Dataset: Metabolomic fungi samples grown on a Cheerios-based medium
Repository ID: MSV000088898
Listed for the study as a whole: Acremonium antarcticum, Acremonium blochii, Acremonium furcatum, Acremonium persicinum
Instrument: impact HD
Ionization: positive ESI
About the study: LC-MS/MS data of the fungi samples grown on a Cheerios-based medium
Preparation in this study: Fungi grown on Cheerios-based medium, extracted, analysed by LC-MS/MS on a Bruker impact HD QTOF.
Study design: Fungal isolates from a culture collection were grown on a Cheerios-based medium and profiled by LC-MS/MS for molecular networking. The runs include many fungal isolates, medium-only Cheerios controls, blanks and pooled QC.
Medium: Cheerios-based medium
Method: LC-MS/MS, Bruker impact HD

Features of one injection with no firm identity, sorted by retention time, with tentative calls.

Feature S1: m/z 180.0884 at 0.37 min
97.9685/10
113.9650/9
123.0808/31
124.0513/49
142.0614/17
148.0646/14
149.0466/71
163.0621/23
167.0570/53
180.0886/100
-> Ion formula probably C7H10N5O+. The call may need more than this one scan. (p = 0.84).
Annotated peaks: 180.0886 C7H10N5O+ (precursor) | 163.0621 C7H7N4O+ (loss of NH3) | 149.0466 C6H5N4O+ (loss of CH5N) | 124.0513 C5H6N3O+ (loss of C2H4N2)

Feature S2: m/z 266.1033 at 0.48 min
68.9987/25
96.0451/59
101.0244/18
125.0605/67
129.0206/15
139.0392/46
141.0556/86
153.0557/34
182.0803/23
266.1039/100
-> Small ions: 153.0557 C8H9O3+, 141.0556 C7H9O3+, 125.0605 C7H9O2+, 101.0244 C4H5O3+, 96.0451 C5H6NO+.

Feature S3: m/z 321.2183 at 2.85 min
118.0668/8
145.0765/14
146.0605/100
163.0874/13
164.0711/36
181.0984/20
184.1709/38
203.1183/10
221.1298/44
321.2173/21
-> Formula candidates: C18H29N2O3+, score 0.62. If right, neutral C18H28N2O3, [M+H]+. If C18H29N2O3+: fragments: 221.1298 C12H17N2O2+, 203.1183 C12H15N2O+, 184.1709 C11H22NO+, 181.0984 C9H13N2O2+, 164.0711 C9H10NO2+, 163.0874 C9H11N2O+, 146.0605 C9H8NO+, 145.0765 C9H9N2+.

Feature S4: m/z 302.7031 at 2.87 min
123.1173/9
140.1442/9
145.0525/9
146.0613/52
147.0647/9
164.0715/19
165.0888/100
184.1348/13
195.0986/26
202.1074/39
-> Unknown.

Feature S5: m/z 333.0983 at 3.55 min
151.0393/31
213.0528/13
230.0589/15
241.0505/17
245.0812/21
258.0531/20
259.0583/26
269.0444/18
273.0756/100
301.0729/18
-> Likely formula C17H16O7 ([M+H]+, ion C17H17O7+).

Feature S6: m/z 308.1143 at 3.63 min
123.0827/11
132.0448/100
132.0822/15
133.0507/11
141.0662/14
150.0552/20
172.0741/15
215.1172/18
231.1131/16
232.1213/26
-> Mass differences fit C6H8O6 to 132.0822. Small ions: 141.0662 C6H9N2O2+, 132.0822 C9H10N+.

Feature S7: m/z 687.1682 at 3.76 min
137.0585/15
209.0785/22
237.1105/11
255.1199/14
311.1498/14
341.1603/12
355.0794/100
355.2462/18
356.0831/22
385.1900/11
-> Ion formula probably C34H32NaO14+. A better scan would help confirm this. (p = 0.88).
Annotated peaks: 355.0794 C17H16NaO7+ | 311.1498 C16H23O6+

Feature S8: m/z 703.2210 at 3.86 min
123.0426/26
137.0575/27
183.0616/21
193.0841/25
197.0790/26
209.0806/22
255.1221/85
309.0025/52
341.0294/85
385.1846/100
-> No annotation.

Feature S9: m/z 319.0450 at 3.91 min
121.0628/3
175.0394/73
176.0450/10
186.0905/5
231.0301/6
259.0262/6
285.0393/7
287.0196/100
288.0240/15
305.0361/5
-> Tentatively Lateropyrone, COC(=O)c1oc(=O)c2c(O)c3c(=O)cc(C)oc3cc2c1O (C15H10O8, [M+H]+). A better scan would help confirm this. (p = 0.57).
Annotated peaks: 259.0262 C13H7O6+ (loss of C2H4O2) | 231.0301 C12H7O5+ (loss of C3H4O3) | 175.0394 C10H7O3+
Structure candidates for C15H10O8 [M+H]+, most likely first: Lateropyrone, COC(=O)c1oc(=O)c2c(O)c3c(=O)cc(C)oc3cc2c1O, p=57% | not listed, p=43%

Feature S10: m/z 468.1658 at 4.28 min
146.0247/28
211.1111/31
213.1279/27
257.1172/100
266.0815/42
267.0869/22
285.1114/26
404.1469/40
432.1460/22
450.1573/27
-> Mass differences fit 2 H2O to 432.1460. Formula candidates: C17H30N3O10S+, score 0.16.

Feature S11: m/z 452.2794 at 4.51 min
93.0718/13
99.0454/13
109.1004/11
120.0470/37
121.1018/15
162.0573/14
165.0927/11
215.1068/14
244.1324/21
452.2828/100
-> Small ions: 121.1018 C9H13+.

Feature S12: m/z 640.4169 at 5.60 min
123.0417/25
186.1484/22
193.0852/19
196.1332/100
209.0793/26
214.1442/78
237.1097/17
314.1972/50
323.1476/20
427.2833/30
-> Tentatively Enniatin B, CC(C)C1OC(=O)C(C(C)C)N(C)C(=O)C(C(C)C)OC(=O)C(C(C)C)N(C)C(=O)C(C(C)C)OC(=O)C(C(C)C)N(C)C1=O (C33H57N3O9, [M+H]+). (p = 0.62).
Annotated peaks: 427.2833 C22H39N2O6+ | 323.1476 C12H23N2O8+ | 314.1972 C16H28NO5+ | 214.1442 C11H20NO3+ | 196.1332 C11H18NO2+ | 193.0852 C9H11N3O2+•
Structure candidates for C33H57N3O9 [M+H]+, most likely first: Enniatin B, CC(C)C1OC(=O)C(C(C)C)N(C)C(=O)C(C(C)C)OC(=O)C(C(C)C)N(C)C(=O)C(C(C)C)OC(=O)C(C(C)C)N(C)C1=O, p=62% | CCC(C)C1OC(=O)C(C(C)C)N(C)C(=O)C(C(C)C)OC(=O)C(C(C)C)NC(=O)C(C(C)C)OC(=O)C(C(C)C)N(C)C1=O, p=6% | CCCC1OC(=O)C(C(C)C)N(C)C(=O)C(CCC)OC(=O)C(C(C)C)N(C)C(=O)C(CCC)OC(=O)C(C(C)C)N(C)C1=O, p=4% | not listed, p=28%

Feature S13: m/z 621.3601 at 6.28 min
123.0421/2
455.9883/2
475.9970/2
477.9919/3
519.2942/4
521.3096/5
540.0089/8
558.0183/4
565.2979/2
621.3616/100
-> Mass differences fit C4H8 to 565.2979.
